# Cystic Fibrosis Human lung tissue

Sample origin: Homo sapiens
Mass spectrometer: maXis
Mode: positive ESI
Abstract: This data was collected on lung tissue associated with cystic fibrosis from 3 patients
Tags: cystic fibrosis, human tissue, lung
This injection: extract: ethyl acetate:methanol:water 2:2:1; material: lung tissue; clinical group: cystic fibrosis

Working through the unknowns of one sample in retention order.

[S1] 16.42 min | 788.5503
very strong, >70%: m/z 184.072
medium, 10-30%: m/z 185.076, 784.580, 788.550 [C44H80NNaO7P+ (precursor)]
weak, <10%: m/z 120.969 [C2H2O4P+], 125.000, 146.983, 186.074, 279.267, 598.490, 601.522, 605.488, 621.484, 651.538, 728.505, 732.562 [C42H80NNaO5P+], 754.540, 759.583, 780.552, 781.545, 785.576, 786.586
ID: Tentative composition C44H80NNaO7P+. Class: Glycerophospholipids. Another ion of the same compound would help confirm this. (p = 0.80)

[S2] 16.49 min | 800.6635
very strong, >70%: m/z 184.074
medium, 10-30%: m/z 146.983, 185.076, 722.480, 754.535, 780.554, 800.659 [C45H91N3O6P+ (precursor)]
weak, <10%: m/z 195.005, 198.979 [C7H4O5P+], 549.484, 597.481, 598.487 [C30H69N3O6P+], 615.513 [C36H72O5P+], 621.490, 652.607 [C44H78NO2+], 758.553, 759.577, 781.537, 782.559, 796.589, 797.560
ID: Tentatively the lipid SM 40:3;O2 (C45H87N2O6P, [M+NH4]+). (p = 0.51)

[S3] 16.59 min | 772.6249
very strong, >70%: m/z 184.074
medium, 10-30%: m/z 146.983, 758.572, 759.574
weak, <10%: m/z 125.000, 185.078, 186.078, 575.496, 597.482 [C32H70O7P+], 598.489, 627.537, 628.548, 721.476, 733.575, 754.542, 755.537, 760.583, 766.556, 767.573, 768.577, 769.598, 770.582
ID: Tentative composition C44H87NO7P+. Class: Glycerophospholipids. (p = 0.62)

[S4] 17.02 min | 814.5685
very strong, >70%: m/z 184.073
medium, 10-30%: m/z 146.983, 341.303 [C21H41O3+], 627.534, 758.568, 812.524, 814.576 [C46H82NNaO7P+ (precursor)]
weak, <10%: m/z 185.076, 186.075, 342.304, 349.210, 463.221 [C23H37NaO6P+], 528.244, 597.479, 628.533 [C40H70NO4+], 755.484, 756.506, 760.576, 780.547, 806.567, 810.586, 811.611
ID: Tentative composition C46H82NNaO7P+. Another ion of the same compound would help confirm this. (p = 0.61)

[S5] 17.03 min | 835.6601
very strong, >70%: m/z 184.073
strong, 30-70%: m/z 207.996
medium, 10-30%: m/z 185.075, 651.546, 652.590, 653.551
weak, <10%: m/z 146.982, 226.950, 463.227, 627.536, 649.505 [C36H71N2NaO4P+], 729.491, 732.562 [C42H80NNaO5P+], 770.485, 780.545, 781.537, 830.583, 832.493, 832.550, 832.703
ID: Tentative composition C47H93N2NaO6P+. Another ion of the same compound would help confirm this. (p = 0.63)
